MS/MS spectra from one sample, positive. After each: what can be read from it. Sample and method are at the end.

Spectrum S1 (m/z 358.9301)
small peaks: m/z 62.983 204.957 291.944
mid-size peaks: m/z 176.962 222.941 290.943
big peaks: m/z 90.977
Likely inorganic or metal-containing ion. Retention time: 1.0 min.

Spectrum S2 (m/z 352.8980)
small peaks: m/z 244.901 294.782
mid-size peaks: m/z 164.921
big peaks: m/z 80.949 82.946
Likely inorganic or metal-containing ion. Retention time: 1.0 min.

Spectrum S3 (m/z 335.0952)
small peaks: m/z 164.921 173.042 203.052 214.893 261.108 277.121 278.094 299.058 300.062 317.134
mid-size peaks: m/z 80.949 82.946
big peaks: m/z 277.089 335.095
C11H20NaO10+; most likely C11H20O10 as [M+Na]+. No structure assigned. Retention time: 1.0 min.
Peak assignments: m/z 335.095 C11H20NaO10+ precursor; m/z 277.089 C9H18NaO8+; m/z 203.052 C6H12NaO6+

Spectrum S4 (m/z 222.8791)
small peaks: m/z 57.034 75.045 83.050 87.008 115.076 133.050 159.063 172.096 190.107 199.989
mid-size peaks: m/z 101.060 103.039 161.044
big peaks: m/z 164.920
Unknown. Retention time: 1.1 min.

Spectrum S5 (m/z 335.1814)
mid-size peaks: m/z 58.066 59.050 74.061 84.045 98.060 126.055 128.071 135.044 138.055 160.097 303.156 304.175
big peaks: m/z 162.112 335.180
Neutral losses: CH4O to 303.156. Low-mass fragments fit 126.055 C6H8NO2+, 98.060 C5H8NO+, 84.045 C4H6NO+, 74.061 C3H8NO+. Retention time: 1.9 min.

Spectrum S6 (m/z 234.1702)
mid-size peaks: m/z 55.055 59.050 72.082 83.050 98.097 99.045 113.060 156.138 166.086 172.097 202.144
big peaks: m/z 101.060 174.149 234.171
C11H24NO4+; most likely C11H23NO4 as [M+H]+. No structure assigned. Retention time: 1.9 min.
Peak assignments: m/z 234.171 C11H24NO4+ precursor; m/z 202.144 C10H20NO3+; m/z 174.149 C9H20NO2+; m/z 172.097 C8H14NO3+; m/z 156.138 C9H18NO+; m/z 113.060 C6H9O2+; m/z 101.060 C5H9O2+; m/z 99.045 C5H7O2+; m/z 98.097 C6H12N+; m/z 83.050 C5H7O+; m/z 72.082 C4H10N+; m/z 59.050 C3H7O+; m/z 55.055 C4H7+

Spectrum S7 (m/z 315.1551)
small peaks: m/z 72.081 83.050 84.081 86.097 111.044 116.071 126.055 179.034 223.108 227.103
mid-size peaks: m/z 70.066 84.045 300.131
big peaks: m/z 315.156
Ion formula probably C14H23N2O6+. Retention time: 2.1 min.
Peak assignments: m/z 315.156 C14H23N2O6+ precursor; m/z 227.103 C10H15N2O4+; m/z 223.108 C11H15N2O3+; m/z 126.055 C6H8NO2+; m/z 116.071 C5H10NO2+; m/z 111.044 C6H7O2+; m/z 86.097 C5H12N+; m/z 84.081 C5H10N+; m/z 84.045 C4H6NO+; m/z 83.050 C5H7O+; m/z 72.081 C4H10N+; m/z 70.066 C4H8N+

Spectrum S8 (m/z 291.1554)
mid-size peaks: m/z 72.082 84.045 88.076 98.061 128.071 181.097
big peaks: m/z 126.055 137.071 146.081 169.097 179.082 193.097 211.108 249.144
Neutral losses: C8H13NO5 to 88.076. Formula candidates: C12H23N2O6+ 0.58. Top candidate: [M+H]+ of C12H22N2O6. If C12H23N2O6+: assigned ions: 249.144 C10H21N2O5+, 211.108 C10H15N2O3+, 193.097 C10H13N2O2+, 181.097 C9H13N2O2+, 179.082 C9H11N2O2+, 169.097 C8H13N2O2+, 146.081 C6H12NO3+, 137.071 C7H9N2O+, 128.071 C6H10NO2+, 126.055 C6H8NO2+, 98.061 C5H8NO+, 88.076 C4H10NO+, 84.045 C4H6NO+, 72.082 C4H10N+. Retention time: 2.1 min.

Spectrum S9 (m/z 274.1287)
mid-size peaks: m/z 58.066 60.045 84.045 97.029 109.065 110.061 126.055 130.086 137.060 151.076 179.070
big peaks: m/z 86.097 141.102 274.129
C12H20NO6+; most likely C12H19NO6 as [M+H]+. No structure assigned. Retention time: 2.2 min.
Peak assignments: m/z 274.129 C12H20NO6+ precursor; m/z 151.076 C9H11O2+; m/z 137.060 C8H9O2+; m/z 130.086 C6H12NO2+; m/z 126.055 C6H8NO2+; m/z 110.061 C6H8NO+; m/z 109.065 C7H9O+; m/z 97.029 C5H5O2+; m/z 86.097 C5H12N+; m/z 84.045 C4H6NO+; m/z 60.045 C2H6NO+; m/z 58.066 C3H8N+

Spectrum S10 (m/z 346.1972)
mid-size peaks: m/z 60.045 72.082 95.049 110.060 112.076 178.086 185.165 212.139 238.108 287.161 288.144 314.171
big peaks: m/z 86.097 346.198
C15H28N3O6+; most likely C15H27N3O6 as [M+H]+. No structure assigned. Retention time: 2.5 min.
Structure candidates for C15H27N3O6 [M+H]+, most likely first: 0.14 O=C(O)CCN1CCN(CCC(=O)O)CCN(CCC(=O)O)CC1; 0.08 Ile-Val-Asp, CCC(C)C(N)C(=O)NC(C(=O)NC(CC(=O)O)C(=O)O)C(C)C; 0.04 Leu-Val-Asp, CC(C)CC(N)C(=O)NC(C(=O)NC(CC(=O)O)C(=O)O)C(C)C; 0.74 not listed
Peak assignments: m/z 346.198 C15H28N3O6+ precursor; m/z 314.171 C14H24N3O5+; m/z 287.161 C13H23N2O5+; m/z 238.108 C12H16NO4+; m/z 212.139 C10H18N3O2+; m/z 185.165 C10H21N2O+; m/z 178.086 C10H12NO2+; m/z 112.076 C6H10NO+; m/z 110.060 C6H8NO+; m/z 95.049 C6H7O+; m/z 86.097 C5H12N+; m/z 72.082 C4H10N+; m/z 60.045 C2H6NO+

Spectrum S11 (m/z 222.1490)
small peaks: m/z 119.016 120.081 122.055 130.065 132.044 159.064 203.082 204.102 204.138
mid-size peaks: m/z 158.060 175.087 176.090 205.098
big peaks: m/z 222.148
Ion formula probably C13H20NO2+. Retention time: 2.7 min.

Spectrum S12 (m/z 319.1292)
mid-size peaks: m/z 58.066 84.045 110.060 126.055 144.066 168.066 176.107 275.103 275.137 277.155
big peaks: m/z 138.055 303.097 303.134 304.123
Ion formula probably C16H19N2O5+. A better scan would help confirm this. Retention time: 2.9 min.
Peak assignments: m/z 303.097 C15H15N2O5+; m/z 275.103 C14H15N2O4+; m/z 176.107 C11H14NO+; m/z 168.066 C8H10NO3+; m/z 144.066 C6H10NO3+; m/z 138.055 C7H8NO2+; m/z 126.055 C6H8NO2+; m/z 110.060 C6H8NO+; m/z 84.045 C4H6NO+; m/z 58.066 C3H8N+

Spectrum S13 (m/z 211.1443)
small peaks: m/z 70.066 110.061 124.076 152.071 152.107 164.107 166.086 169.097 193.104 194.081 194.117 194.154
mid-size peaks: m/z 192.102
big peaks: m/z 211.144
Ion formula C11H19N2O2+; adduct and structure open. Retention time: 3.0 min.
Peak assignments: m/z 211.144 C11H19N2O2+ precursor; m/z 169.097 C8H13N2O2+; m/z 166.086 C9H12NO2+; m/z 164.107 C10H14NO+; m/z 152.107 C9H14NO+; m/z 152.071 C8H10NO2+; m/z 124.076 C7H10NO+; m/z 110.061 C6H8NO+; m/z 70.066 C4H8N+

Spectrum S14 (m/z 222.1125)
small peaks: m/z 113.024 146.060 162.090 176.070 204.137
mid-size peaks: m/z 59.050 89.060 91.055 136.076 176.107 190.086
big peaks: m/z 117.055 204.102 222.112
C12H16NO3+; most likely C12H15NO3 as [M+H]+. No structure assigned. Retention time: 3.6 min.
Peak assignments: m/z 222.112 C12H16NO3+ precursor; m/z 204.102 C12H14NO2+; m/z 190.086 C11H12NO2+; m/z 176.107 C11H14NO+; m/z 146.060 C9H8NO+; m/z 136.076 C8H10NO+; m/z 117.055 C5H9O3+; m/z 113.024 C5H5O3+; m/z 91.055 C7H7+; m/z 59.050 C3H7O+

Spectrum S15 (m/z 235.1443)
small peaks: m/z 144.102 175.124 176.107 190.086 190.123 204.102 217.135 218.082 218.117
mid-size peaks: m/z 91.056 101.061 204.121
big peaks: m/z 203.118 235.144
C13H19N2O2+; most likely C13H18N2O2 as [M+H]+. No structure assigned. Retention time: 3.9 min.
Peak assignments: m/z 235.144 C13H19N2O2+ precursor; m/z 217.135 C13H17N2O+; m/z 204.102 C12H14NO2+; m/z 203.118 C12H15N2O+; m/z 190.123 C12H16NO+; m/z 176.107 C11H14NO+; m/z 175.124 C11H15N2+; m/z 144.102 C7H14NO2+

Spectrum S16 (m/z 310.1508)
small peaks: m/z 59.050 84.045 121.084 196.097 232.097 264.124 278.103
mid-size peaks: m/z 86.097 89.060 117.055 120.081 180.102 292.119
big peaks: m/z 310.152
Low-mass fragments fit 117.055 C5H9O3+, 89.060 C4H9O2+, 86.097 C5H12N+, 84.045 C4H6NO+. Formula candidates: C12H24NO8+ 0.12. Retention time: 4.2 min.

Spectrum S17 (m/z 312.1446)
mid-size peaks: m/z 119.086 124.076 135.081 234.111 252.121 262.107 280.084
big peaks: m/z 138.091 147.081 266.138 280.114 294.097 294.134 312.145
C15H22NO6+; most likely C15H21NO6 as [M+H]+. No structure assigned. Retention time: 4.5 min.
Peak assignments: m/z 312.145 C15H22NO6+ precursor; m/z 294.134 C15H20NO5+; m/z 147.081 C10H11O+; m/z 138.091 C8H12NO+; m/z 135.081 C9H11O+; m/z 124.076 C7H10NO+; m/z 119.086 C9H11+

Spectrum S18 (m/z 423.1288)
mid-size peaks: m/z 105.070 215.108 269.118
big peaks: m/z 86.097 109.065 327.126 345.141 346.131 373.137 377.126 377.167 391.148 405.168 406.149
Low-mass fragments fit 109.065 C7H9O+, 105.070 C8H9+, 86.097 C5H12N+. Retention time: 4.6 min.

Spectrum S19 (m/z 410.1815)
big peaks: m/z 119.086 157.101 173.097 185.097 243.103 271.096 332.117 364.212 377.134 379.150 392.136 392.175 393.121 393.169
Ion formula probably C20H28NO8+. This ion alone may not settle the call. Retention time: 4.6 min.
Peak assignments: m/z 243.103 C15H15O3+; m/z 185.097 C13H13O+; m/z 173.097 C12H13O+; m/z 157.101 C12H13+; m/z 119.086 C9H11+

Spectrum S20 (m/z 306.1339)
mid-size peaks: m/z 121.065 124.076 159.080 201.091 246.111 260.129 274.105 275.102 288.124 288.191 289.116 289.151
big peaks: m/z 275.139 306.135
Ion formula probably C16H20NO5+. Retention time: 4.6 min.
Peak assignments: m/z 306.135 C16H20NO5+ precursor; m/z 288.124 C16H18NO4+; m/z 260.129 C15H18NO3+; m/z 201.091 C13H13O2+; m/z 159.080 C11H11O+; m/z 124.076 C7H10NO+; m/z 121.065 C8H9O+

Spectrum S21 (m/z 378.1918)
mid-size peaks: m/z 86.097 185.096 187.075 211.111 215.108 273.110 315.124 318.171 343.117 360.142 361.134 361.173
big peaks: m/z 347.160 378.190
Likely metal adduct ion. Retention time: 4.8 min.

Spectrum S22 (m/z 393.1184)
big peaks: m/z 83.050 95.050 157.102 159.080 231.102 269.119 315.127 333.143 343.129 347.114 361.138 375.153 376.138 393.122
Ion formula probably C19H21O9+. Retention time: 4.8 min.

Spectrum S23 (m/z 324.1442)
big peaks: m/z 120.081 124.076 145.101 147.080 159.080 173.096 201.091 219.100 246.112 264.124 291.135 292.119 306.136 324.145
Ion formula C16H22NO6+; adduct and structure open. Retention time: 5.0 min.
Peak assignments: m/z 324.145 C16H22NO6+ precursor; m/z 292.119 C15H18NO5+; m/z 264.124 C14H18NO4+; m/z 201.091 C13H13O2+; m/z 173.096 C12H13O+; m/z 159.080 C11H11O+; m/z 147.080 C10H11O+; m/z 145.101 C11H13+; m/z 124.076 C7H10NO+; m/z 120.081 C8H10N+

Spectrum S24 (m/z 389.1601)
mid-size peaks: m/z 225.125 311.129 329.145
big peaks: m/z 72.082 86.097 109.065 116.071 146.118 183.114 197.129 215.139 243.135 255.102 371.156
Low-mass fragments fit 146.118 C7H16NO2+, 116.071 C5H10NO2+, 109.065 C7H9O+, 86.097 C5H12N+. Retention time: 5.1 min.

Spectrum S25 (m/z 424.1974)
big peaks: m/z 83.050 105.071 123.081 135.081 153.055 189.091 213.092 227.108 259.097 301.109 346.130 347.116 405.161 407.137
Ion formula probably C21H30NO8+. This ion alone may not settle the call. Retention time: 5.2 min.
Peak assignments: m/z 346.130 C18H20NO6+; m/z 259.097 C15H15O4+; m/z 227.108 C15H15O2+; m/z 213.092 C14H13O2+; m/z 189.091 C12H13O2+; m/z 153.055 C8H9O3+; m/z 135.081 C9H11O+; m/z 105.071 C8H9+; m/z 83.050 C5H7O+

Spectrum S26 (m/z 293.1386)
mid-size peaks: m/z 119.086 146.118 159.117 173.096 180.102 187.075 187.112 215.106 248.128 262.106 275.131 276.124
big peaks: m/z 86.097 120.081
Low-mass fragments fit 159.117 C12H15+, 146.118 C7H16NO2+, 120.081 C8H10N+, 119.086 C9H11+, 86.097 C5H12N+. Retention time: 5.5 min.

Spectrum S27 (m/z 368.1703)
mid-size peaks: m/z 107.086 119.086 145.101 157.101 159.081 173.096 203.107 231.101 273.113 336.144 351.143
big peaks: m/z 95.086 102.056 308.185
Ion formula C18H26NO7+; adduct and structure open. Retention time: 5.8 min.
Peak assignments: m/z 336.144 C17H22NO6+; m/z 273.113 C16H17O4+; m/z 203.107 C13H15O2+; m/z 173.096 C12H13O+; m/z 159.081 C11H11O+; m/z 157.101 C12H13+; m/z 145.101 C11H13+; m/z 119.086 C9H11+; m/z 107.086 C8H11+; m/z 95.086 C7H11+

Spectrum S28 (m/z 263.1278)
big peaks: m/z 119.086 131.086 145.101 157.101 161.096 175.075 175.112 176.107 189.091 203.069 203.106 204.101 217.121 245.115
Neutral losses: C2H4O2 to 203.106, C5H8O4 to 131.086. Low-mass fragments fit 157.101 C12H13+, 145.101 C11H13+, 131.086 C10H11+, 119.086 C9H11+. Retention time: 6.0 min.

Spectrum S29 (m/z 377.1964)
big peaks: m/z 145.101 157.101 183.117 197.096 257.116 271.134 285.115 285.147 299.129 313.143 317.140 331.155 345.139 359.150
C21H29O6+; most likely C21H28O6 as [M+H]+. No structure assigned. Retention time: 6.5 min.
Peak assignments: m/z 331.155 C19H23O5+; m/z 317.140 C18H21O5+; m/z 313.143 C19H21O4+; m/z 299.129 C18H19O4+; m/z 271.134 C17H19O3+; m/z 197.096 C14H13O+; m/z 183.117 C14H15+; m/z 157.101 C12H13+; m/z 145.101 C11H13+

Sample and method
Listed for the study as a whole: Synechococcus, environmental samples
Acquired on: Q Exactive
Method: Pos mode, MS2
Data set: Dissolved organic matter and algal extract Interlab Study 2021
